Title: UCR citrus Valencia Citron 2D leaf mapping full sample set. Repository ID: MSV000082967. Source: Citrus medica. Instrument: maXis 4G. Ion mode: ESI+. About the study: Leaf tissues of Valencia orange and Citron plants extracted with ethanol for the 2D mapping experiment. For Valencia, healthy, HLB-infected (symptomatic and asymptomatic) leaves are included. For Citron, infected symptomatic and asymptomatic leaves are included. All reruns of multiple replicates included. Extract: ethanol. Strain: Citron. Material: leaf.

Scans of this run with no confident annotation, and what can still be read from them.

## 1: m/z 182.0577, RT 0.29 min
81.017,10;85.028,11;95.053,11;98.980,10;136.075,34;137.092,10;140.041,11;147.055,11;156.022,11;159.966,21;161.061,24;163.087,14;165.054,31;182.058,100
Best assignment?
Best ion formula, uncertain: C7H13KNO2+. Another ion of the same compound would help confirm this.

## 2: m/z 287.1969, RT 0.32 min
85.028,7 C4H5O2+;127.039,8 C6H7O3+ (C8H20N2O lost);139.023,9;144.102,100 C7H14NO2+ (C7H13NO2 lost);145.103,21;159.002,9;191.020,10;197.038,9;209.051,8;223.106,9;229.073,8;233.047,7;278.066,11;287.195,53 precursor
Best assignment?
Best ion formula, uncertain: C14H27N2O4+. A better scan would help confirm this. Estimated probability 0.79.

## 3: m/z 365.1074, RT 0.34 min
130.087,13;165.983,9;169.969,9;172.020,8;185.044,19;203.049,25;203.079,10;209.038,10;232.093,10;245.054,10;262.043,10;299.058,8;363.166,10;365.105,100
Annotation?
Best ion formula, uncertain: C12H22NaO11+. A better scan would help confirm this.

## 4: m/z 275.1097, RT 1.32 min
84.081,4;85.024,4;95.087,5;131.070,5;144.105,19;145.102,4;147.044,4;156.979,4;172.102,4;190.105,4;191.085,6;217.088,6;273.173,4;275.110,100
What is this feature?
Unassigned.

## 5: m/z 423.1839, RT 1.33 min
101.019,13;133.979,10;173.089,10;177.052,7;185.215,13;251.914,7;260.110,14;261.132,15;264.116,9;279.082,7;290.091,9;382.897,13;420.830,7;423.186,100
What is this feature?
Composition C16H32NaO11+; not identified further. Another ion of the same compound would help confirm this.

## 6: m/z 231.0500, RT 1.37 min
81.032,31;85.028,31 C4H5O2+ (C5H6O5 lost);86.099,19;87.007,41 C3H3O3+ (C6H8O4 lost);97.028,14 C5H5O2+ (C4H6O5 lost);105.017,18 C3H5O4+ (C6H6O3 lost);114.053,15;127.038,100 C6H7O3+ (C3H4O4 lost);128.043,13;145.048,15 C6H9O4+ (C3H2O3 lost);162.021,15;175.026,17;213.040,16 C9H9O6+ (H2O lost);231.047,78 precursor
Annotation?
Best ion formula, uncertain: C9H11O7+. May be an in-source fragment. Estimated probability 0.77.

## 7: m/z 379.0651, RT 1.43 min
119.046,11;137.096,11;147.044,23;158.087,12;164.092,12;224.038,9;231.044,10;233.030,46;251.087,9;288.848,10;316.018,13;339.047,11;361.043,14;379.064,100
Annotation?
Best ion formula, uncertain: C15H16NaO10+. A better scan would help confirm this.

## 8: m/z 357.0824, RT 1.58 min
119.050,10 C8H7O+;120.047,7;122.037,5;129.064,5;147.043,100 C9H7O2+;148.048,17;149.046,6;193.049,6 C10H9O4+ (C5H8O6 lost);203.104,5;217.042,5;218.032,4;291.060,5;309.161,7;332.223,6
Which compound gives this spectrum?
Best ion formula, uncertain: C15H17O10+. Another ion of the same compound would help confirm this. Estimated probability 0.65.

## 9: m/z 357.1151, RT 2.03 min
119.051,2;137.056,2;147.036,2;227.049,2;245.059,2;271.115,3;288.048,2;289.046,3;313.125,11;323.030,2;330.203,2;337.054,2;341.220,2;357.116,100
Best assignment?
Best ion formula, uncertain: C14H22NaO9+.

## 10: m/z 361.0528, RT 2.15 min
139.110,6;147.046,17;151.099,5;169.025,30 C9H6NaO2+ (C6H8O7 lost);170.037,7;215.017,100;228.136,7;229.128,7;230.032,8;241.097,9;297.204,6;318.089,6;347.680,8;361.055,77 precursor
Annotation?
Best ion formula, uncertain: C15H14NaO9+. Estimated probability 0.57.
Possible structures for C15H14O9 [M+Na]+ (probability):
  2-O-acetyl-trans-coutaric acid, CC(=O)OC(C(=O)O)C(OC(=O)C=Cc1ccc(O)cc1)C(=O)O, p=19%
  O=C(O)CC(C(=O)O)C(OC(=O)C=Cc1ccc(O)cc1)C(=O)O, p=7%
  not listed, p=74%

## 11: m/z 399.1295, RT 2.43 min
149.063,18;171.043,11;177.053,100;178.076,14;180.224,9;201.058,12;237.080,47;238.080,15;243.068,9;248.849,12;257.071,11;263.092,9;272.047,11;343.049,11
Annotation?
Candidate ion formulas, none certain: C19H19N4O6+ 0.11.

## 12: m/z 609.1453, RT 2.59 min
85.030,4;103.023,3;103.040,6;127.040,15;145.049,11 C6H9O4+;271.082,5 C12H15O7+;303.051,100 C15H11O7+;304.053,22;609.146,4 precursor
What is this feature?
[M+H]+ of C27H28O16; a weak lead is CC(O)(CC(=O)O)CC(=O)OCC1OC(Oc2c(-c3ccc(O)c(O)c3)oc3cc(O)cc(O)c3c2=O)C(O)C(O)C1O or something close to it. Estimated probability 0.52.
Possible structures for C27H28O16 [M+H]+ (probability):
  CC(O)(CC(=O)O)CC(=O)OCC1OC(Oc2c(-c3ccc(O)c(O)c3)oc3cc(O)cc(O)c3c2=O)C(O)C(O)C1O, p=35%
  not listed, p=65%

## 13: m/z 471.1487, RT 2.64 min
81.035,7;105.019,11 C3H5O4+;107.072,8;117.033,7 C8H5O+;127.035,22;135.044,12 C8H7O2+;145.043,11;163.038,100 C9H7O3+;179.143,13 C12H19O+;181.047,17;207.136,20 C13H19O2+;231.046,14;411.097,52;412.097,22
Annotation?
C21H27O12+; most likely C21H26O12 as [M+H]+. No structure assigned. Estimated probability 0.77.

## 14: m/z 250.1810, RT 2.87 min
119.088,7;128.989,9;136.111,35 C9H14N+ (C6H10O2 lost);166.086,23 C9H12NO2+ (C6H12 lost);168.069,11;168.101,10 C9H14NO2+ (C6H10 lost);181.111,32;182.117,29 C10H16NO2+ (C5H8 lost);183.052,14;194.130,11;221.011,10;250.179,100 precursor
What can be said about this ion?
Best ion formula, uncertain: C15H24NO2+. Estimated probability 0.65.

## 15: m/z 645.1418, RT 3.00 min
147.044,5 C9H7O2+;193.049,13 C10H9O4+;257.043,8;317.066,15 C16H13O7+;317.103,6 C17H17O6+;329.085,25;373.032,6 C19H10NaO7+;391.034,12;409.041,9 C17H13O12+;433.163,8;517.049,12;577.076,8 C23H22NaO16+ (C5H8 lost);585.108,11;645.145,100 precursor
What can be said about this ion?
Best ion formula, uncertain: C28H30NaO16+. Estimated probability 0.84.

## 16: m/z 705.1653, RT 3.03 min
119.050,7;143.041,6;147.044,100 C9H7O2+;148.048,14;203.103,4;213.091,11 C14H13O2+;214.094,4;249.095,4;302.038,5;317.074,4;325.100,5;335.070,11;508.123,5;553.031,4
What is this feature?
Best ion formula, uncertain: C30H34NaO18+. Another ion of the same compound would help confirm this. Estimated probability 0.82.

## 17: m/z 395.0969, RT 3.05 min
81.033,3;109.026,4;119.046,8;127.037,3;147.044,100 C9H7O2+;148.048,12;165.056,10;291.084,5 C15H15O6+ (C3H4O4 lost);292.093,4;335.074,3;395.099,56 precursor
Annotation?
Best ion formula, uncertain: C18H19O10+. May be an in-source fragment. Estimated probability 0.90.

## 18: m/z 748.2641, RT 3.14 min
124.050,17;137.005,15;151.078,15;167.071,42 C9H11O3+;177.053,26;181.049,35 C9H9O4+;191.071,50 C11H11O3+;209.082,100 C11H13O4+;210.088,27;263.095,17;417.156,90;418.158,16;419.033,15;609.245,13
Best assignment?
C32H46NO19+; most likely C32H42O19 as [M+NH4]+. No structure assigned. Estimated probability 0.76.

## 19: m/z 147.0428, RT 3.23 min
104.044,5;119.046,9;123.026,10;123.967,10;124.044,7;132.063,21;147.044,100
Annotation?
Composition C9H7O2+; not identified further. A better scan would help confirm this.

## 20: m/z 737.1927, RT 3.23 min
97.028,10 C5H5O2+;99.048,8;103.039,12 C4H7O3+;127.037,28 C6H7O3+;145.048,29 C6H9O4+;163.059,7 C6H11O5+;177.051,12;271.080,13 C12H15O7+;287.057,100 C15H11O6+;288.065,9;289.096,11;307.111,8 C23H15O+;365.087,8 C17H17O9+;625.118,7 C30H25O15+ (C3H12O4 lost)
What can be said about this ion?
C33H37O19+; most likely C33H36O19 as [M+H]+. No structure assigned. Estimated probability 0.71.

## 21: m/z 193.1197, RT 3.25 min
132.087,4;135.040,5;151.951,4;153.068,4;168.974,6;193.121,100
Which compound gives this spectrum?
Best ion formula, uncertain: C10H18NaO2+.

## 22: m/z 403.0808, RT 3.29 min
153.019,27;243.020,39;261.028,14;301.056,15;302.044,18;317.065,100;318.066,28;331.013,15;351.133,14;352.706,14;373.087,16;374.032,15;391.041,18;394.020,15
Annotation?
Candidate ion formulas, none certain: C15H19N2O9S+ 0.12.

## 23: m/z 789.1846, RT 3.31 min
127.046,9;186.994,9;261.000,10;311.081,14;312.080,10;318.072,17;339.045,9;391.167,9;463.548,9;473.125,28;474.130,23;617.089,9 C31H21O14+ (C3H17NaO6 lost);729.176,11;789.189,100 precursor
Best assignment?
Best ion formula, uncertain: C34H38NaO20+. Another ion of the same compound would help confirm this. Estimated probability 0.77.

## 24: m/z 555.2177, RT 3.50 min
85.063,9;97.027,10;211.110,10;289.081,8 C17H14NaO3+;326.154,10;363.160,13;441.136,8;441.185,22 C23H30NaO7+ (C5H6O3 lost);459.181,10 C28H27O6+ (H9NaO4 lost);499.159,9 C24H28NaO10+ (C4H8 lost);511.233,18;537.223,19;547.529,10;555.218,100 precursor
Which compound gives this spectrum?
Best ion formula, uncertain: C28H36NaO10+. A better scan would help confirm this. Estimated probability 0.75.

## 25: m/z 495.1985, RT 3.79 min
147.044,9 C9H7O2+;285.075,8 C16H13O5+;292.149,7;379.755,8;381.167,24;382.163,7;399.171,14;409.142,18;433.195,9 C25H30NaO5+ (CH2O3 lost);451.206,35 C25H32NaO6+ (CO2 lost);452.209,12;459.174,8;477.188,31 C26H30NaO7+ (H2O lost);495.197,100 precursor
Annotation?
Best ion formula, uncertain: C26H32NaO8+. Estimated probability 0.57.

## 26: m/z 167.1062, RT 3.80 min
81.069,6 C6H9+ (C4H6O2 lost);95.088,7;96.090,5;97.064,6 C6H9O+ (C4H6O lost);105.069,7 C8H9+ (C2H6O2 lost);109.068,32;121.063,13;121.101,26 C9H13+ (CH2O2 lost);123.122,5;135.067,5;139.114,6;143.996,10;149.097,100 C10H13O+ (H2O lost);167.108,42 precursor
What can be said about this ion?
C10H15O2+; most likely C10H14O2 as [M+H]+. No structure assigned. Estimated probability 0.85.

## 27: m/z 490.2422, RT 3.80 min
159.086,28;161.060,50 C10H9O2+;167.082,40;187.075,28 C12H11O2+;193.137,17;225.092,22;269.105,28;293.153,18 C20H21O2+ (C6H15NO6 lost);331.138,19 C15H23O8+ (C11H13N lost);359.187,26;360.192,20;409.199,45 C25H29O5+ (CH7NO3 lost);455.202,100 C26H31O7+ (H2O + NH3 lost);456.209,93
Identity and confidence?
Best ion formula, uncertain: C26H36NO8+. Another ion of the same compound would help confirm this. Estimated probability 0.61.

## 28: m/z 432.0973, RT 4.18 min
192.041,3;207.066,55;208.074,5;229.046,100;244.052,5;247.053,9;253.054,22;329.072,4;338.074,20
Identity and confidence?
Not annotated.

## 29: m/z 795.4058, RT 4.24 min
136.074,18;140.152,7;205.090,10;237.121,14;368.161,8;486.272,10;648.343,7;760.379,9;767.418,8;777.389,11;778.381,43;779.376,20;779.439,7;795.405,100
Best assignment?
Losses from the precursor: NH3 to 778.381, H2O to 777.389.
